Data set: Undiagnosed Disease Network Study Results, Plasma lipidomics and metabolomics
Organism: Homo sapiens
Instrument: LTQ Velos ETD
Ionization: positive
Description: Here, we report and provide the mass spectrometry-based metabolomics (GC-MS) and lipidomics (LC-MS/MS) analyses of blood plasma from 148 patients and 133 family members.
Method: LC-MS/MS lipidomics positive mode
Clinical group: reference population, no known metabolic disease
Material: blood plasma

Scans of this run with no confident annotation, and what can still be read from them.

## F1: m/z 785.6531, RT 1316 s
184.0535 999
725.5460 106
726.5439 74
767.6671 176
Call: The ion is C45H90N2O6P+.

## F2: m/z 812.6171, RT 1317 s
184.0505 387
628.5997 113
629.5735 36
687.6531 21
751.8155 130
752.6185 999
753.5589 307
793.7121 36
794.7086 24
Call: Ion formula probably C46H87NO8P+. This scan alone may not settle the call.

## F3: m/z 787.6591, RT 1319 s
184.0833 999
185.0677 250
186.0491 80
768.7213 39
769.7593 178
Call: Ion formula probably C45H90N2O6P+. What was isolated is the M+2 isotope of that ion.

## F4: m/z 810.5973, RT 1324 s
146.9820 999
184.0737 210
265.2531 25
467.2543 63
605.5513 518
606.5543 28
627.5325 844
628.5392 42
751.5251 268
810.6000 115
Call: The ion is C44H86NNaO8P+. This scan alone may not settle the call. (p = 0.91).
Peak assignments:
- 810.6000 C44H86NNaO8P+ (precursor)
- 751.5251 C41H77NaO8P+ (C3H9N lost)
- 628.5392 C35H76NNaO4P+
- 467.2543 C23H41NaO6P+
- 146.9820 C2H5NaO4P+

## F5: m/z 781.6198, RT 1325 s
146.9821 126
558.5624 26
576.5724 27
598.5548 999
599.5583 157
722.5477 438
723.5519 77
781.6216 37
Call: Likely formula C43H87N2O6P ([M+Na]+, ion C43H87N2NaO6P+). Class: Sphingolipids. (p = 0.90).
Peak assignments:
- 781.6216 C43H87N2NaO6P+ (precursor)
- 722.5477 C40H78NNaO6P+ (C3H9N lost)
- 146.9821 C2H5NaO4P+

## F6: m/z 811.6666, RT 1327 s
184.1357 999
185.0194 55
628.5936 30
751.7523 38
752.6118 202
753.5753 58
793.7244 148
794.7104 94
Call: Ion formula probably C47H92N2O6P+. This scan alone may not settle the call. Some main peaks are unassigned, so the spectrum may be mixed.

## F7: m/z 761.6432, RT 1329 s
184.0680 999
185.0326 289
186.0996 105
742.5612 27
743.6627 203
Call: Ion formula probably C43H88N2O6P+. What was isolated is the M+2 isotope of that ion.

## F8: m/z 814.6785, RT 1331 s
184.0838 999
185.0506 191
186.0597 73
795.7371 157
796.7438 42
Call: Ion formula probably C46H93N3O6P+. Another ion of the same compound would help confirm this. (p = 0.53).
Peak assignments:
- 184.0838 C4H15N3O3P+

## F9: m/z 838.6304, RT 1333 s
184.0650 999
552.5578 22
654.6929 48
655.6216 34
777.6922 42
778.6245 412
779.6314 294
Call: Ion formula probably C48H89NO8P+. (p = 0.53).
Peak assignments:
- 779.6314 C47H88O6P+ (CHNO2 lost)
- 778.6245 C47H87O6P+•
- 654.6929 C46H88N+

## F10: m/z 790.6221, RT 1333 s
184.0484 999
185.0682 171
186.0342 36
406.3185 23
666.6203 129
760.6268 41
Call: Ion formula probably C44H87NO8P+. What was isolated is the M+2 isotope of that ion.

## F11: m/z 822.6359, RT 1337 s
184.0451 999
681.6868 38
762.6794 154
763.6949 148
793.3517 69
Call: Ion formula probably C48H89NO7P+. This scan alone may not settle the call.

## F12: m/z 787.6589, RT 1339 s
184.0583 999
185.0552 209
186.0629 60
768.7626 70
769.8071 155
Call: Ion formula probably C45H90N2O6P+. What was isolated is the M+2 isotope of that ion.

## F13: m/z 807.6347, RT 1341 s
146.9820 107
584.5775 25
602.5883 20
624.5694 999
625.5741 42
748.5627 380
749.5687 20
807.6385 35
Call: A weak lead: SM 40:2;O2, C45H89N2O6P, [M+Na]+. (p = 0.51).
Peak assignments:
- 807.6385 C45H89N2NaO6P+ (precursor)
- 748.5627 C42H80NNaO6P+ (C3H9N lost)
- 146.9820 C2H5NaO4P+

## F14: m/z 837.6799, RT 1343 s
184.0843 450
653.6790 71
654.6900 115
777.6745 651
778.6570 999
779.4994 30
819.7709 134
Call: Ion formula probably C49H94N2O6P+. This scan alone may not settle the call.

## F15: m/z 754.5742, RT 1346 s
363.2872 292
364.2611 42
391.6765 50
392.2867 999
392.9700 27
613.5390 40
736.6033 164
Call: The ion is C43H81NO7P+. This scan alone may not settle the call.

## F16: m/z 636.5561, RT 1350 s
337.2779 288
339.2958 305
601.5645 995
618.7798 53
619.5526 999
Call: Reads as inorganic or metal-containing ion. (p = 0.80)

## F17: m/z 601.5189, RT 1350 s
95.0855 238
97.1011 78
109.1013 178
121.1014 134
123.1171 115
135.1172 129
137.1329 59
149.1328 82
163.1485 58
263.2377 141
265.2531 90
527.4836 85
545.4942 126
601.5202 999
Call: Ion formula probably C39H69O4+. (p = 0.85).
Peak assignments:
- 601.5202 C39H69O4+ (precursor)
- 545.4942 C36H65O3+ (C3H4O lost)
- 527.4836 C36H63O2+ (C3H6O2 lost)
- 265.2531 C18H33O+
- 263.2377 C18H31O+
- 163.1485 C12H19+
- 149.1328 C11H17+
- 137.1329 C10H17+
- 135.1172 C10H15+
- 123.1171 C9H15+
- 121.1014 C9H13+
- 109.1013 C8H13+
- 97.1011 C7H13+
- 95.0855 C7H11+

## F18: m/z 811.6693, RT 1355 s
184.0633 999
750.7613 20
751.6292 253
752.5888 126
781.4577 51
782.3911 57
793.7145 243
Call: Probably SM 42:3;O2, C47H91N2O6P, as [M+H]+. This scan alone may not settle the call. (p = 0.75).
Peak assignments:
- 184.0633 C11H8N2O+•

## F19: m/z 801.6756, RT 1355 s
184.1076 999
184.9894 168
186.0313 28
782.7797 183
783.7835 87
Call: Ion formula probably C46H92N2O6P+. What was isolated is the M+2 isotope of that ion.

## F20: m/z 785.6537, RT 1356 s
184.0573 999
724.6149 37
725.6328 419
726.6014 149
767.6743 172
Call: Ion formula probably C45H90N2O6P+. Some main peaks are unassigned, so the spectrum may be mixed.

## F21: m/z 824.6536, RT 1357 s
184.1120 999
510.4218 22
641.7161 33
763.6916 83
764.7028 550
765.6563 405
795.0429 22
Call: A weak lead: PC 40:2, C48H92NO8P, [M+H-H2O]+. (p = 0.58).
Peak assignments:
- 765.6563 C47H90O5P+ (CHNO2 lost)
- 184.1120 C13H14N+

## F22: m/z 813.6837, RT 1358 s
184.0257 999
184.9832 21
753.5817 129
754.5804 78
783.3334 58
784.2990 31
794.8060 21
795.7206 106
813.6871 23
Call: Ion formula probably C47H94N2O6P+. This scan alone may not settle the call.

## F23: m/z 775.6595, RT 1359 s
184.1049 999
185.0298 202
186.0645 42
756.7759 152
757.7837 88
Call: Ion formula probably C44H90N2O6P+. What was isolated is the M+2 isotope of that ion.

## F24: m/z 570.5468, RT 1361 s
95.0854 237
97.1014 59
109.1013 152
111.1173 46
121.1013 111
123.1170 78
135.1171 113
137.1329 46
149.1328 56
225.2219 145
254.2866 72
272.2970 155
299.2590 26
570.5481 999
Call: Ion formula probably C35H72NO4+. This scan alone may not settle the call. (p = 0.78).
Peak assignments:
- 570.5481 C35H72NO4+ (precursor)
- 299.2590 C18H35O3+
- 225.2219 C15H29O+
- 149.1328 C11H17+
- 137.1329 C10H17+
- 135.1171 C10H15+
- 123.1170 C9H15+
- 121.1013 C9H13+
- 111.1173 C8H15+
- 109.1013 C8H13+
- 97.1014 C7H13+
- 95.0854 C7H11+

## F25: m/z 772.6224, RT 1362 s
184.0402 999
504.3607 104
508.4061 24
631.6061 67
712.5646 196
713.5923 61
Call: Ion formula probably C44H87NO7P+.
Peak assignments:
- 712.5646 C41H79NO6P+ (C3H8O lost)
- 184.0402 C11H6NO2+

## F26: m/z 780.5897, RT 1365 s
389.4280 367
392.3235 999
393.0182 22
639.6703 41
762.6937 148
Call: The ion is C45H83NO7P+. This scan alone may not settle the call.

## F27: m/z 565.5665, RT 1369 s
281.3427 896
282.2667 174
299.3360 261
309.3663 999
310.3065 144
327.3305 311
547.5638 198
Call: The ion is C36H73N2O2+. This scan alone may not settle the call. Some main peaks are unassigned, so the spectrum may be mixed.

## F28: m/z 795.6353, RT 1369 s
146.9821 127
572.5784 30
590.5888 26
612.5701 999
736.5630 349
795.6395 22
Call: Likely formula C44H89N2O6P ([M+Na]+, ion C44H89N2NaO6P+). Class: Sphingolipids. (p = 0.76).
Peak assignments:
- 795.6395 C44H89N2NaO6P+ (precursor)
- 736.5630 C41H80NNaO6P+ (C3H9N lost)
- 146.9821 C2H5NaO4P+

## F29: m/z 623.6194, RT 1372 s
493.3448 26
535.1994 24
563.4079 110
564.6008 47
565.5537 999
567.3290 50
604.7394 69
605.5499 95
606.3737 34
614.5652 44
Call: Reads as inorganic or metal-containing ion. This scan alone may not settle the call. (p = 0.78)
